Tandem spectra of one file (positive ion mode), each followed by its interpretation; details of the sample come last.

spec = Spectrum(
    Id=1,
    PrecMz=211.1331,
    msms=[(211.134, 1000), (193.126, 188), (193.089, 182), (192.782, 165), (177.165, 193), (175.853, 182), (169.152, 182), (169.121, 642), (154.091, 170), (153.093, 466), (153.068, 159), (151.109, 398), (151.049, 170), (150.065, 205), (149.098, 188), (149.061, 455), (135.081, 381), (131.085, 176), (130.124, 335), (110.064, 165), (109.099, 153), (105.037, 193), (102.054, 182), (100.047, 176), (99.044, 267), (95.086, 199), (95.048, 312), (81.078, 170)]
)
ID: The ion is C12H19O3+. It comes off at 2.3 min.

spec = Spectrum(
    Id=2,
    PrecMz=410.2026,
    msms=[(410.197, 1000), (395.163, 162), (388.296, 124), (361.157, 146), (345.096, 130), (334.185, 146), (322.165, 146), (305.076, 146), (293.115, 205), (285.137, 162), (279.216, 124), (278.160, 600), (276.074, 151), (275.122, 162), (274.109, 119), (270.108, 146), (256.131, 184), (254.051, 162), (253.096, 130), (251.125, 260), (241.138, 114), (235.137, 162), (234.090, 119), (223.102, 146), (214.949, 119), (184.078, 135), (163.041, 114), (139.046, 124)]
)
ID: Losses from the precursor: C5H8O4 to 278.160. It comes off at 2.3 min.

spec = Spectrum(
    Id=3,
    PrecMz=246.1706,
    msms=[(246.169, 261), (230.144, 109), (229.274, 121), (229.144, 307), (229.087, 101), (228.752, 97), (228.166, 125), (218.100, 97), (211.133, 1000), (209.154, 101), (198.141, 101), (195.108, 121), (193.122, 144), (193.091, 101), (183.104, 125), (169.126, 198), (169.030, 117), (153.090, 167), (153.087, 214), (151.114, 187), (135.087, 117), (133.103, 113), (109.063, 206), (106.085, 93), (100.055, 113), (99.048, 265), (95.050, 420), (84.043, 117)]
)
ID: Best ion formula, uncertain: C12H24NO4+. It comes off at 2.4 min.

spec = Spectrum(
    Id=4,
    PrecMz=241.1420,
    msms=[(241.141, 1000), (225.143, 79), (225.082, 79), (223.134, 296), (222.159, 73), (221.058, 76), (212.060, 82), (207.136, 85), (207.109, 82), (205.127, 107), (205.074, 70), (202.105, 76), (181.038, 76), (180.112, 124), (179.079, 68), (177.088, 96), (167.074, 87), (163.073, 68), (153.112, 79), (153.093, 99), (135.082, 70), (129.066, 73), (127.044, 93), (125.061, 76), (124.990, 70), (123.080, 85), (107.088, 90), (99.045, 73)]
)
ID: Best ion formula, uncertain: C13H21O4+. A better scan would help confirm this. It comes off at 2.4 min.

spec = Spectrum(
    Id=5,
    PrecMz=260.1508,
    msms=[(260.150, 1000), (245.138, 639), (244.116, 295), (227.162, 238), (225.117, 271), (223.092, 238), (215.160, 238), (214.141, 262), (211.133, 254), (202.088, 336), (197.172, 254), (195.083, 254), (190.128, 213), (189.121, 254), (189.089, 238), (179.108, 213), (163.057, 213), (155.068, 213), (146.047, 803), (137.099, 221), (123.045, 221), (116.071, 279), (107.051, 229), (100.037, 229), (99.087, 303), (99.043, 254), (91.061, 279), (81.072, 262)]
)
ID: Best ion formula, uncertain: C12H22NO5+. A better scan would help confirm this. Some main peaks are unassigned, so the spectrum may be mixed. It comes off at 2.4 min.

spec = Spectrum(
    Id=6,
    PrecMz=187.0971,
    msms=[(187.096, 1000, "C9H15O4+ precursor"), (178.198, 44), (171.102, 99), (170.158, 44), (170.091, 46), (169.139, 49), (169.087, 383, "C9H13O3+ (loss of H2O)"), (169.051, 40), (153.090, 46), (151.177, 27), (151.074, 93, "C9H11O2+ (loss of 2 H2O)"), (150.085, 51), (142.093, 53), (141.090, 157, "C8H13O2+ (loss of CH2O2)"), (141.056, 57, "C7H9O3+ (loss of C2H6O)"), (127.114, 49), (125.148, 33), (125.094, 53, "C8H13O+ (loss of CH2O3)"), (123.153, 53), (123.082, 234, "C8H11O+ (loss of CH2O2 + H2O)"), (122.837, 37), (111.080, 44, "C7H11O+ (loss of C2H4O3)"), (109.065, 33, "C7H9O+ (loss of C2H6O3)"), (105.071, 40, "C8H9+ (loss of CH6O4)"), (95.086, 38, "C7H11+ (loss of C2H4O4)"), (93.067, 48), (81.072, 48), (80.057, 55)]
)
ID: Likely formula C9H14O4 ([M+H]+, ion C9H15O4+). It comes off at 2.4 min.

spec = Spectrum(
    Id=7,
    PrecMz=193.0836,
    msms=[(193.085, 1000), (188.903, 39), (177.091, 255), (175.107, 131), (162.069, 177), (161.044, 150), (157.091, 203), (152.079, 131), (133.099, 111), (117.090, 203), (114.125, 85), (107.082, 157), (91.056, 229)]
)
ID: Best ion formula, uncertain: C9H14NaO3+. A better scan would help confirm this. It comes off at 2.5 min.

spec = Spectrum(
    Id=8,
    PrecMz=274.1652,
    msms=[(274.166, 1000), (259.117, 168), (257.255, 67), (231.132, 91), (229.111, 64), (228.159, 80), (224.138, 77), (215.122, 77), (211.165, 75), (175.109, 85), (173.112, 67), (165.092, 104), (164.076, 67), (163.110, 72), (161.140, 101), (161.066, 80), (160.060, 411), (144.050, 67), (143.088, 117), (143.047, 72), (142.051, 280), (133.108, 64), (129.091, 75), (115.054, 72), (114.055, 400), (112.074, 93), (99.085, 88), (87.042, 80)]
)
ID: Best ion formula, uncertain: C13H24NO5+. A better scan would help confirm this. It comes off at 2.5 min.

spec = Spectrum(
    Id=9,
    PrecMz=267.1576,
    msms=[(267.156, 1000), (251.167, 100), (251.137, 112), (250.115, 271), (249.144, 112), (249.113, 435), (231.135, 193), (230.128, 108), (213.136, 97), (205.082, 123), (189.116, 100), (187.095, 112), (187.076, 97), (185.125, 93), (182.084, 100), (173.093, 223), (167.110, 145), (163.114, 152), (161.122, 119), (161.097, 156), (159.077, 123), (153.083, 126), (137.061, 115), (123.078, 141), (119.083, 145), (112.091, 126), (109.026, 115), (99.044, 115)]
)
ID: Best ion formula, uncertain: C15H23O4+. A better scan would help confirm this. It comes off at 2.5 min.

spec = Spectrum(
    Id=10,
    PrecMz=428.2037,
    msms=[(428.204, 755, "C17H35NO9P+ precursor"), (426.243, 84), (420.655, 93), (417.687, 87), (393.232, 81), (392.175, 87), (348.136, 146), (347.130, 102), (275.032, 81), (266.214, 106, "C16H28NO2+"), (266.147, 124), (265.144, 550, "C15H21O4+"), (259.107, 90), (253.096, 81), (247.141, 106), (235.124, 137), (228.062, 96, "C6H15NO6P+"), (217.118, 102), (204.137, 90, "C13H18NO+"), (185.076, 137), (184.074, 1000), (175.074, 112, "C11H11O2+"), (172.089, 81), (160.085, 96), (124.999, 81, "C2H6O4P+"), (117.084, 93), (101.061, 78, "C5H9O2+"), (93.068, 81)]
)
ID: Tentatively the lipid LPC 9:1;O2 (C17H34NO9P, [M+H]+). A better scan would help confirm this. It comes off at 2.5 min.

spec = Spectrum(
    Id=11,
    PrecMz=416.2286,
    msms=[(416.227, 1000, "C20H34NO8+ precursor"), (414.173, 67), (399.222, 81), (383.178, 79), (369.213, 67), (346.173, 76), (318.085, 67), (281.066, 79), (261.066, 76), (242.142, 81, "C12H20NO4+"), (221.077, 69), (217.127, 132), (216.122, 349, "C10H18NO4+"), (206.071, 79), (203.116, 111), (202.107, 192, "C9H16NO4+"), (193.078, 72), (189.127, 65, "C13H17O+"), (186.078, 85, "C8H12NO4+"), (183.061, 69), (176.040, 67), (170.122, 85), (166.084, 79), (159.065, 143, "C7H11O4+"), (133.044, 74), (124.109, 74), (123.116, 127, "C9H15+"), (102.089, 62)]
)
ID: Likely formula C20H33NO8 ([M+H]+, ion C20H34NO8+). A better scan would help confirm this. It comes off at 2.5 min.
Structure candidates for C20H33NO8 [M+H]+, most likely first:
COC(=O)CCC(=O)OCCN1C(C)(C)CC(OC(=O)CCC(=O)O)CC1(C)C (in silico), p=0.16
none of these, p=0.84

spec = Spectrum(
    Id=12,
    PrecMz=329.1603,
    msms=[(311.142, 229), (305.114, 139), (301.158, 144), (275.123, 224), (257.121, 148), (250.078, 139), (249.089, 175), (240.116, 157), (233.189, 139), (233.117, 453, "C14H17O3+ (loss of C2H8O4)"), (233.079, 538, "C13H13O4+ (loss of C3H12O3)"), (228.119, 152), (216.109, 193), (215.108, 475, "C14H15O2+"), (215.074, 184), (195.086, 188, "C7H15O6+"), (173.060, 484, "C11H9O2+"), (169.064, 135, "C12H9O+"), (157.043, 161), (149.096, 430, "C10H13O+"), (148.119, 152), (146.069, 148), (119.048, 184, "C8H7O+"), (107.049, 1000, "C7H7O+"), (102.093, 157), (98.982, 139), (87.044, 144, "C4H7O2+"), (83.044, 135)]
)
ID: Likely formula C16H24O7 ([M+H]+, ion C16H25O7+). A better scan would help confirm this. It comes off at 2.6 min.
Structure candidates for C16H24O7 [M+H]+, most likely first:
Rhododendrin, CC(CCc1ccc(O)cc1)OC1OC(CO)C(O)C(O)C1O, p=0.22
CC(O)CCc1ccc(OC2OC(CO)C(O)C(O)C2O)cc1, p=0.21
none of these, p=0.57

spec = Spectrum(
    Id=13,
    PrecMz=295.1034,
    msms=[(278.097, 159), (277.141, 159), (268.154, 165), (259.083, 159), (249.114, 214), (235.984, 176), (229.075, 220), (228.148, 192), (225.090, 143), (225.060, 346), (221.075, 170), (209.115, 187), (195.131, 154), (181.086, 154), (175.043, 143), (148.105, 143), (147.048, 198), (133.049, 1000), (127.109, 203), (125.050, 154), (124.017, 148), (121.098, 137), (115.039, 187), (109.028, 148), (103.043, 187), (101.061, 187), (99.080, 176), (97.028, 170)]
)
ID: Best ion formula, uncertain: C11H19O9+. A better scan would help confirm this. It comes off at 2.6 min.

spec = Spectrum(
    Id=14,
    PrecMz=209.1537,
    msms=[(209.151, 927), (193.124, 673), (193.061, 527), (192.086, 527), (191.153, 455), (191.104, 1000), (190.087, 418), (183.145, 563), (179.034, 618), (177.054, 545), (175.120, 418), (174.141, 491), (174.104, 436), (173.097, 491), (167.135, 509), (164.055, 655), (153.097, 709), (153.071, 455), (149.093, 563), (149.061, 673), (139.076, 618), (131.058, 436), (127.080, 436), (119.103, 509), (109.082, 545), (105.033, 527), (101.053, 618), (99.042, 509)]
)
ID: Best ion formula, uncertain: C13H21O2+. Some main peaks are unassigned, so the spectrum may be mixed. It comes off at 2.6 min.

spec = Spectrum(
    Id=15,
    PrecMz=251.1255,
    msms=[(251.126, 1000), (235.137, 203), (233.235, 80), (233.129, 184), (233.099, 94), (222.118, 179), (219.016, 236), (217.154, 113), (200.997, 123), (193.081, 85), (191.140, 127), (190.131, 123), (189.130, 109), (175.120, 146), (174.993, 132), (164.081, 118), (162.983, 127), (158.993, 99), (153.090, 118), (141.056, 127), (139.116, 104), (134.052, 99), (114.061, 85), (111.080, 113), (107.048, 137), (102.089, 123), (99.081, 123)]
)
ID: Best ion formula, uncertain: C12H20NaO4+. Another ion of the same compound would help confirm this. It comes off at 2.6 min.

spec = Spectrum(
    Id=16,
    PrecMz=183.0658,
    msms=[(183.065, 1000, "C9H11O4+ precursor"), (173.084, 47), (173.058, 33), (169.118, 27), (167.106, 63), (165.091, 52), (156.073, 82), (155.117, 23), (155.071, 432, "C8H11O3+ (loss of CO)"), (154.998, 32), (154.065, 24), (153.054, 89, "C8H9O3+ (loss of CH2O)"), (149.095, 61), (141.176, 26), (140.048, 104), (137.099, 32), (132.961, 32), (131.978, 27), (124.047, 41), (123.044, 187, "C7H7O2+ (loss of C2H4O2)"), (122.061, 35), (111.075, 25), (109.065, 32, "C7H9O+ (loss of C2H2O3)"), (96.054, 28), (95.051, 98, "C6H7O+ (loss of C3H4O3)"), (88.934, 32), (83.020, 29), (81.072, 31)]
)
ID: Likely formula C9H10O4 ([M+H]+, ion C9H11O4+). It comes off at 2.6 min.
Structure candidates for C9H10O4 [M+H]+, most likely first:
Syringaldehyde, COc1cc(C=O)cc(OC)c1O, p=0.24
(2,4-dihydroxy-3,5-dimethylphenyl) formate, Cc1cc(OC=O)c(O)c(C)c1O, p=0.09
methyl 5-formyl-4,5-dihydrooxepine-2-carboxylate, COC(=O)C1=CCC(C=O)C=CO1, p=0.08
none of these, p=0.59

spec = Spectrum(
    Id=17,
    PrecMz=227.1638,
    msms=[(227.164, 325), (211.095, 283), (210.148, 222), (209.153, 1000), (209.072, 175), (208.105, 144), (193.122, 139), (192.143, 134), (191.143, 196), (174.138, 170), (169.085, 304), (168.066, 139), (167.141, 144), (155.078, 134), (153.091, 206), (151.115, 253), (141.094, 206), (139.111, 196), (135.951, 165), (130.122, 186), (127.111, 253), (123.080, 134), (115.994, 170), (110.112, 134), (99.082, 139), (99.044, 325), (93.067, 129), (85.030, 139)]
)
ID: The ion is C13H23O3+. It comes off at 2.6 min.

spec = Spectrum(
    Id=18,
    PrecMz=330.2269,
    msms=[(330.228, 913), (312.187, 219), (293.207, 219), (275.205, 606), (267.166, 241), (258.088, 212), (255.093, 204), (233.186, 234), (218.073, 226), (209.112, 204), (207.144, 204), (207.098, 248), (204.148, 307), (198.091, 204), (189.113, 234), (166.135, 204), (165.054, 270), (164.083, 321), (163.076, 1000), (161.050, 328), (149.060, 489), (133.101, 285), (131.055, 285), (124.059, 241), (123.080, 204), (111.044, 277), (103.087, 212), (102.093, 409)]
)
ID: Best ion formula, uncertain: C17H32NO5+. A better scan would help confirm this. Some main peaks are unassigned, so the spectrum may be mixed. It comes off at 2.6 min.

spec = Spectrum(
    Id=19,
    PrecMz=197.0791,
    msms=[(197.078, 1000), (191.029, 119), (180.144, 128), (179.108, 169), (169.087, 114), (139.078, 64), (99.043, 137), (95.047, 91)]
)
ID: The ion is C8H14NaO4+. Another ion of the same compound would help confirm this. It comes off at 2.7 min.

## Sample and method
MS platform: maXis
This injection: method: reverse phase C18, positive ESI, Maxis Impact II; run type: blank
Project: Lululemon clothes study
MassIVE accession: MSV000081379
